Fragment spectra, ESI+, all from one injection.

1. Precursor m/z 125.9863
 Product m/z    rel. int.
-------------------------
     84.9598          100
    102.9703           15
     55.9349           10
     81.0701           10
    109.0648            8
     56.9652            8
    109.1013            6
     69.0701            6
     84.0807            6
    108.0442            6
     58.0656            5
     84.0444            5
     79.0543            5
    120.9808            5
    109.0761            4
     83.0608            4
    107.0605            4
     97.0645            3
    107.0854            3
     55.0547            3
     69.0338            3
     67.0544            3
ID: Reads as calcium adduct ion (CaC3H4NO2+). Estimated probability 0.65. RT = 5.7 min

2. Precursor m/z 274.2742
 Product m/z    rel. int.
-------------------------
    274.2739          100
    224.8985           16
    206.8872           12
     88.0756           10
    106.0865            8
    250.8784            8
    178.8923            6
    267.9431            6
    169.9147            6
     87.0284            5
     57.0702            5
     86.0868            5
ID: Tentative composition C16H36NO2+. RT = 5.7 min

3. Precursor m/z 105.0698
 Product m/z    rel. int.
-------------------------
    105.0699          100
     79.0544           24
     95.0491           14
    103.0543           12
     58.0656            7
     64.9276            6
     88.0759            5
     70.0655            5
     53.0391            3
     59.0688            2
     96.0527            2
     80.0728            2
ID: Low-mass fragments fit 103.0543 C8H7+, 79.0544 C6H7+, 53.0391 C4H5+. No confident formula. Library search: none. RT = 5.8 min

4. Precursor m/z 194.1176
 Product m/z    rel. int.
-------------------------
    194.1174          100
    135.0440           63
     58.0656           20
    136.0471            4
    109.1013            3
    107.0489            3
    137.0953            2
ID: [M]+ of C11H16NO2; best candidate, uncertain: (4-carboxyphenyl)methyl-trimethylazanium, C[N+](C)(C)Cc1ccc(C(=O)O)cc1. Estimated probability 0.56. RT = 5.9 min.
Assigned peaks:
m/z 58.0656 C3H8N+
m/z 107.0489 C7H7O+
m/z 109.1013 C8H13+
m/z 135.0440 C8H7O2+
m/z 194.1174 precursor
Chance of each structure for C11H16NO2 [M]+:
(4-carboxyphenyl)methyl-trimethylazanium, C[N+](C)(C)Cc1ccc(C(=O)O)cc1: 0.56
(3-carboxyphenyl)methyl-trimethylazanium, C[N+](C)(C)Cc1cccc(C(=O)O)c1: 0.06
not listed: 0.38

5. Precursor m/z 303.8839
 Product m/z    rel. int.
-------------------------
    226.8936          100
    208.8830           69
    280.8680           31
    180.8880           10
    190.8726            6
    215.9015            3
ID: Likely inorganic or metal-containing ion. Estimated probability 0.80. RT = 5.9 min

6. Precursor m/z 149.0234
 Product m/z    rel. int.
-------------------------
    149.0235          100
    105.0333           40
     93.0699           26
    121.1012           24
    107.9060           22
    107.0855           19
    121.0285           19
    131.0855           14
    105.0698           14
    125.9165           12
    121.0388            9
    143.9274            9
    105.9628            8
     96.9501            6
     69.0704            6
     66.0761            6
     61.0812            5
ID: Tentative composition C8H5O3+. RT = 5.9 min

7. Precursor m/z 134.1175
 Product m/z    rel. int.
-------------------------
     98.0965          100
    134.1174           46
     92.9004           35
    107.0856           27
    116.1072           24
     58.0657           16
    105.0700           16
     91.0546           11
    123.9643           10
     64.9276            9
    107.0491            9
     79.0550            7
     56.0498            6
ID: [M+H]+ of C6H15NO2, probably Diisopropanolamine, CC(O)CNCC(C)O. Likely class: Organooxygen compounds. Estimated probability 0.79. RT = 6.0 min.
Assigned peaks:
m/z 56.0498 C3H6N+
m/z 58.0657 C3H8N+
m/z 98.0965 C6H12N+
m/z 116.1072 C6H14NO+
m/z 134.1174 precursor
Chance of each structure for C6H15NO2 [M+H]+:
Diisopropanolamine, CC(O)CNCC(C)O: 0.79
2-(propylamino)propane-1,1-diol, CCCNC(C)C(O)O: 0.04
not listed: 0.17

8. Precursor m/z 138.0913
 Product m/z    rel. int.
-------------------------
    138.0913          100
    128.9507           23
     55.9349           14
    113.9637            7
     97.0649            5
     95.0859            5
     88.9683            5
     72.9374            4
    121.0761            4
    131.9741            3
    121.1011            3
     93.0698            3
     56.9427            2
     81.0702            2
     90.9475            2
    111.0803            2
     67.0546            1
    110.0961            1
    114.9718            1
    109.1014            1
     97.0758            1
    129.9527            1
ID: Tentative composition C8H12NO+. This spectrum alone may not be enough to confirm it. RT = 6.0 min

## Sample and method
Species: Pseudomonas psychrophila
Mass spectrometer: Q Exactive
Preparation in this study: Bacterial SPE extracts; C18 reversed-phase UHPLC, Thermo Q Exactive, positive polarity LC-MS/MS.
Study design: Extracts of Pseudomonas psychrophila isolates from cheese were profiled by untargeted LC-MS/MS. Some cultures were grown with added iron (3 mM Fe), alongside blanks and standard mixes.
Dose: 3 mM
Treatment: 3 mM iron added
Method: C18 RP, positive, Q Exactive
Study: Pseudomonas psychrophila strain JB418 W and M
